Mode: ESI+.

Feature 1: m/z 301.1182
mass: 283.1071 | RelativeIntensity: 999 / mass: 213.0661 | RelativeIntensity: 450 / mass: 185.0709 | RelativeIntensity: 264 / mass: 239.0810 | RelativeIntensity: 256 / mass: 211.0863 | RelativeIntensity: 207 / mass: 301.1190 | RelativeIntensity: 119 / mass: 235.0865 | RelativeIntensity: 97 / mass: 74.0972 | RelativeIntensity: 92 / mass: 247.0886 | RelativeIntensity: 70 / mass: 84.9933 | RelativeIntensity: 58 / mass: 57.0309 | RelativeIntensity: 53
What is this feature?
Ion formula C16H17N2O4+; adduct and structure open. Observed at 152 s.

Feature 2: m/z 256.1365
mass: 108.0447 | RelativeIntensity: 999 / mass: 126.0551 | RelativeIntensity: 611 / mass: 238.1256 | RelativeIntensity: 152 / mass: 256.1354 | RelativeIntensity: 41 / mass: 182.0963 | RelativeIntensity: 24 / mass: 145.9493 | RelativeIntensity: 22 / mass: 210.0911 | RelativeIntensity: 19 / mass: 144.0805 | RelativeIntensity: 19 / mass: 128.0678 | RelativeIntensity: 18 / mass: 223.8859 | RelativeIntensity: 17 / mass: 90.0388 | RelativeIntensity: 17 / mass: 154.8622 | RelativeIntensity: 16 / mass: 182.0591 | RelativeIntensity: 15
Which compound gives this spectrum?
Formula candidates: C13H22NO2S+ (57% of fragment height). Top candidate: [M+H]+ of C13H21NO2S. Assuming C13H22NO2S+: assigned ions: 238.1256 C13H20NOS+, 126.0551 C6H8NO2+, 108.0447 C6H6NO+. Losses from the precursor: H2O to 238.1256. Observed at 163 s.

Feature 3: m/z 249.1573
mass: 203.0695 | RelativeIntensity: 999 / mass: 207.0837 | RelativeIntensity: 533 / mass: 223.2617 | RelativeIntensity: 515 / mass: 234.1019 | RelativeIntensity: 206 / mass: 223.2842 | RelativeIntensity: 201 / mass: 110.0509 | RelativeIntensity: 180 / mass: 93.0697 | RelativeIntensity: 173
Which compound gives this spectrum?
Ion formula C12H22N2NaO2+; adduct and structure open. This ion alone may not settle the call. Observed at 180 s.

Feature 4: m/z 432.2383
mass: 143.0855 | RelativeIntensity: 999 | assignment: C11H11+ / mass: 301.1430 | RelativeIntensity: 623 | assignment: C18H21O4+ / mass: 145.1009 | RelativeIntensity: 557 | assignment: C11H13+ / mass: 157.1012 | RelativeIntensity: 535 | assignment: C12H13+ / mass: 195.1167 | RelativeIntensity: 482 | assignment: C15H15+ / mass: 97.0288 | RelativeIntensity: 464 | assignment: C5H5O2+ / mass: 111.0443 | RelativeIntensity: 451 | assignment: C6H7O2+ / mass: 131.0854 | RelativeIntensity: 413 | assignment: C10H11+ / mass: 283.1342 | RelativeIntensity: 266 | assignment: C18H19O3+ / mass: 129.0701 | RelativeIntensity: 215 | assignment: C10H9+ / mass: 318.1694 | RelativeIntensity: 195 / mass: 115.0395 | RelativeIntensity: 192 | assignment: C5H7O3+ / mass: 68.0501 | RelativeIntensity: 167 | assignment: C4H6N+ / mass: 167.0857 | RelativeIntensity: 159 | assignment: C13H11+
Annotation?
Best ion formula, uncertain: C24H34NO6+. Observed at 216 s.

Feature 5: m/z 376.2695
mass: 120.0657 | RelativeIntensity: 999 | assignment: C4H10NO3+ / mass: 102.0555 | RelativeIntensity: 354 | assignment: C4H8NO2+ / mass: 74.0606 | RelativeIntensity: 341 | assignment: C3H8NO+ / mass: 56.0502 | RelativeIntensity: 105 | assignment: C3H6N+ / mass: 330.1688 | RelativeIntensity: 103 / mass: 340.2458 | RelativeIntensity: 70 / mass: 225.0982 | RelativeIntensity: 63 / mass: 81.0703 | RelativeIntensity: 54 | assignment: C6H9+ / mass: 274.1053 | RelativeIntensity: 51 / mass: 95.0860 | RelativeIntensity: 51 | assignment: C7H11+ / mass: 102.0628 | RelativeIntensity: 48 / mass: 69.0705 | RelativeIntensity: 47 | assignment: C5H9+ / mass: 83.0861 | RelativeIntensity: 46 | assignment: C6H11+ / mass: 221.1906 | RelativeIntensity: 42
Identity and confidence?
Best ion formula, uncertain: C19H38NO6+. Observed at 218 s.

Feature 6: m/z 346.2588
mass: 90.0554 | RelativeIntensity: 999 | assignment: C3H8NO2+ / mass: 215.1428 | RelativeIntensity: 148 | assignment: C15H19O+ / mass: 95.0858 | RelativeIntensity: 113 | assignment: C7H11+ / mass: 81.0703 | RelativeIntensity: 98 | assignment: C6H9+ / mass: 157.1004 | RelativeIntensity: 76 / mass: 133.1011 | RelativeIntensity: 75 | assignment: C10H13+ / mass: 69.0703 | RelativeIntensity: 70 | assignment: C5H9+ / mass: 83.0858 | RelativeIntensity: 65 | assignment: C6H11+ / mass: 109.1012 | RelativeIntensity: 64 | assignment: C8H13+ / mass: 70.0656 | RelativeIntensity: 64 | assignment: C4H8N+ / mass: 97.1012 | RelativeIntensity: 54 | assignment: C7H13+ / mass: 197.1322 | RelativeIntensity: 54 / mass: 74.0969 | RelativeIntensity: 53 | assignment: C4H12N+ / mass: 123.1169 | RelativeIntensity: 50 | assignment: C9H15+
Annotation?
C18H36NO5+; most likely C18H35NO5 as [M+H]+. No structure assigned. Class: Carboxylic acids and derivatives. Observed at 229 s.

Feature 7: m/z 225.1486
mass: 225.1484 | RelativeIntensity: 999 | assignment: precursor / mass: 223.0694 | RelativeIntensity: 65 / mass: 91.0543 | RelativeIntensity: 33 | assignment: C7H7+ / mass: 55.0550 | RelativeIntensity: 29 | assignment: C4H7+ / mass: 81.0706 | RelativeIntensity: 26 | assignment: C6H9+ / mass: 117.0704 | RelativeIntensity: 24 | assignment: C9H9+ / mass: 67.0547 | RelativeIntensity: 22 | assignment: C5H7+ / mass: 109.0649 | RelativeIntensity: 21 | assignment: C7H9O+ / mass: 69.0703 | RelativeIntensity: 20 | assignment: C5H9+ / mass: 95.0857 | RelativeIntensity: 20 | assignment: C7H11+ / mass: 105.0693 | RelativeIntensity: 18 | assignment: C8H9+ / mass: 119.0858 | RelativeIntensity: 18 | assignment: C9H11+ / mass: 107.8884 | RelativeIntensity: 16 / mass: 183.1164 | RelativeIntensity: 16
Which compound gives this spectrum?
Ion formula C13H21O3+; adduct and structure open. Observed at 251 s.
Chance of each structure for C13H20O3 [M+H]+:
  Methyl jasmonate, CCC=CCC1C(=O)CCC1CC(=O)OC (0.39)
  CC(=O)OC1CCC2(C)CCCC3OC32C1 (0.06)
  other (0.55)

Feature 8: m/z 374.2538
mass: 106.0502 | RelativeIntensity: 999 | assignment: C3H8NO3+ / mass: 60.0451 | RelativeIntensity: 511 | assignment: C2H6NO+ / mass: 219.2478 | RelativeIntensity: 383 / mass: 81.0701 | RelativeIntensity: 225 | assignment: C6H9+ / mass: 95.0858 | RelativeIntensity: 199 | assignment: C7H11+ / mass: 88.0394 | RelativeIntensity: 183 | assignment: C3H6NO2+ / mass: 90.0552 | RelativeIntensity: 181 | assignment: C3H8NO2+ / mass: 74.0969 | RelativeIntensity: 137 | assignment: C4H12N+ / mass: 182.1164 | RelativeIntensity: 123 / mass: 303.3393 | RelativeIntensity: 103 / mass: 109.1012 | RelativeIntensity: 102 | assignment: C8H13+ / mass: 121.1013 | RelativeIntensity: 101 | assignment: C9H13+ / mass: 251.2014 | RelativeIntensity: 92 | assignment: C16H27O2+ / mass: 219.2223 | RelativeIntensity: 92
Identity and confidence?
C19H36NO6+; most likely C19H35NO6 as [M+H]+. No structure assigned. Observed at 253 s.
Chance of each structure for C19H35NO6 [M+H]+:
  O=C(O)CCCCCCCCCCCCCCC(=O)NC(CO)C(=O)O (in silico) (0.19)
  other (0.81)

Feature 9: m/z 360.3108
mass: 76.0763 | RelativeIntensity: 999 | assignment: C3H10NO+ / mass: 58.0658 | RelativeIntensity: 904 | assignment: C3H8N+ / mass: 324.2897 | RelativeIntensity: 329 | assignment: C20H38NO2+ / mass: 76.0398 | RelativeIntensity: 190 | assignment: C2H6NO2+ / mass: 95.0858 | RelativeIntensity: 121 | assignment: C7H11+ / mass: 306.2783 | RelativeIntensity: 120 / mass: 109.1016 | RelativeIntensity: 114 | assignment: C8H13+ / mass: 55.0548 | RelativeIntensity: 94 | assignment: C4H7+ / mass: 97.1019 | RelativeIntensity: 82 | assignment: C7H13+ / mass: 81.0703 | RelativeIntensity: 75 | assignment: C6H9+ / mass: 69.0704 | RelativeIntensity: 75 | assignment: C5H9+ / mass: 83.0862 | RelativeIntensity: 72 | assignment: C6H11+ / mass: 197.1320 | RelativeIntensity: 66 / mass: 155.0865 | RelativeIntensity: 63
Annotation?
Best ion formula, uncertain: C20H42NO4+. Observed at 259 s.

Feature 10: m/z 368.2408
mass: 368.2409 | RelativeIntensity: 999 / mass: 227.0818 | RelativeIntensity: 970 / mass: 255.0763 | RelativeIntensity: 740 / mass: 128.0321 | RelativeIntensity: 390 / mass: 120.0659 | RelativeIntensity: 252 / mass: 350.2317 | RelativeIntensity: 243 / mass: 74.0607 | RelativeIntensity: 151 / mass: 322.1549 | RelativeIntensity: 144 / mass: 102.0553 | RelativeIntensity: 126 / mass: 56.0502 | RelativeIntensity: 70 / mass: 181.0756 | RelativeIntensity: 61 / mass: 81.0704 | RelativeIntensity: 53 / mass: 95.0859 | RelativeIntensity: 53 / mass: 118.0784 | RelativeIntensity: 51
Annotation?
C18H35NNaO5+; most likely C18H35NO5 as [M+Na]+. No structure assigned. Observed at 263 s.

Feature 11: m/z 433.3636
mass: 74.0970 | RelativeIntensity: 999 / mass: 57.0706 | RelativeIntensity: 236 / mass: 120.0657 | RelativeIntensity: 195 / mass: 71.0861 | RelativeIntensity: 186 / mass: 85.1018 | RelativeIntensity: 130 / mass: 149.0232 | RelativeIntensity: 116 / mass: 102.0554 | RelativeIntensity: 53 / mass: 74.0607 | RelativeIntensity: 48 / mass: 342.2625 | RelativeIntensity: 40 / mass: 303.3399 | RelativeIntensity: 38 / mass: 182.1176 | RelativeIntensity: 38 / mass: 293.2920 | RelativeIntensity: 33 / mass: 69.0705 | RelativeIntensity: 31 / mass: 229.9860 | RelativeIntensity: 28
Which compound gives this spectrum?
Formula candidates: C23H49N2O5+ (79% of fragment height). Assuming C23H49N2O5+: peaks explained: 120.0657 C4H10NO3+, 102.0554 C4H8NO2+, 85.1018 C6H13+, 74.0970 C4H12N+, 74.0607 C3H8NO+, 71.0861 C5H11+, 57.0706 C4H9+. Observed at 278 s.

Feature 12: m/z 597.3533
mass: 182.1181 | RelativeIntensity: 999 | assignment: C10H16NO2+ / mass: 70.0658 | RelativeIntensity: 453 | assignment: C4H8N+ / mass: 157.1014 | RelativeIntensity: 333 | assignment: C12H13+ / mass: 215.1430 | RelativeIntensity: 313 | assignment: C15H19O+ / mass: 136.1122 | RelativeIntensity: 310 | assignment: C9H14N+ / mass: 145.1011 | RelativeIntensity: 297 | assignment: C11H13+ / mass: 164.1069 | RelativeIntensity: 287 | assignment: C10H14NO+ / mass: 119.0859 | RelativeIntensity: 269 | assignment: C9H11+ / mass: 131.0856 | RelativeIntensity: 186 | assignment: C10H11+ / mass: 169.1012 | RelativeIntensity: 180 | assignment: C13H13+ / mass: 207.1167 | RelativeIntensity: 179 | assignment: C16H15+ / mass: 221.1326 | RelativeIntensity: 176 | assignment: C17H17+ / mass: 225.1275 | RelativeIntensity: 172 | assignment: C16H17O+ / mass: 105.0702 | RelativeIntensity: 172 | assignment: C8H9+
Which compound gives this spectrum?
Best ion formula, uncertain: C34H49N2O7+. Observed at 278 s.

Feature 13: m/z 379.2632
mass: 187.0753 | RelativeIntensity: 999 | assignment: C12H11O2+ / mass: 149.1326 | RelativeIntensity: 162 | assignment: C11H17+ / mass: 95.0858 | RelativeIntensity: 153 | assignment: C7H11+ / mass: 81.0706 | RelativeIntensity: 153 | assignment: C6H9+ / mass: 109.1013 | RelativeIntensity: 120 | assignment: C8H13+ / mass: 135.1165 | RelativeIntensity: 98 | assignment: C10H15+ / mass: 123.1167 | RelativeIntensity: 91 | assignment: C9H15+ / mass: 69.0704 | RelativeIntensity: 74 | assignment: C5H9+ / mass: 107.0856 | RelativeIntensity: 74 | assignment: C8H11+ / mass: 93.0701 | RelativeIntensity: 62 | assignment: C7H9+ / mass: 97.1016 | RelativeIntensity: 60 | assignment: C7H13+ / mass: 379.2613 | RelativeIntensity: 56 | assignment: precursor / mass: 173.0598 | RelativeIntensity: 56 | assignment: C11H9O2+ / mass: 227.1057 | RelativeIntensity: 56
What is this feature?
C26H35O2+; most likely C26H34O2 as [M+H]+. No structure assigned. Class: Prenol lipids. Observed at 283 s.
Chance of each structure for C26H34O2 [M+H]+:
  CC(C)=CCCC(C)=CCCC(C)=CCc1c(C)c(O)c2ccccc2c1O (0.45)
  CC(C)=CCCC(C)=CCCC1(C)CCc2c(C)c(O)c3ccccc3c2O1 (0.11)
  other (0.44)

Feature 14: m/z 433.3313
mass: 119.0857 | RelativeIntensity: 999 | assignment: C9H11+ / mass: 71.0862 | RelativeIntensity: 257 | assignment: C5H11+ / mass: 85.1016 | RelativeIntensity: 219 | assignment: C6H13+ / mass: 149.0230 | RelativeIntensity: 216 | assignment: C8H5O3+ / mass: 57.0705 | RelativeIntensity: 198 | assignment: C4H9+ / mass: 95.8554 | RelativeIntensity: 50 / mass: 67.9613 | RelativeIntensity: 47
What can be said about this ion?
Ion formula C27H45O4+; adduct and structure open. A better scan would help confirm this. Observed at 345 s.

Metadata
Listed for the study as a whole: Botrytis cinerea, Bacillus subtilis
Mass spectrometer: Q Exactive HF
Sample metadata: method: C18 LC-MS positive mode, Q Exactive HF, DDA
Project: Botrytis-Bacillus - Interaction
Keywords: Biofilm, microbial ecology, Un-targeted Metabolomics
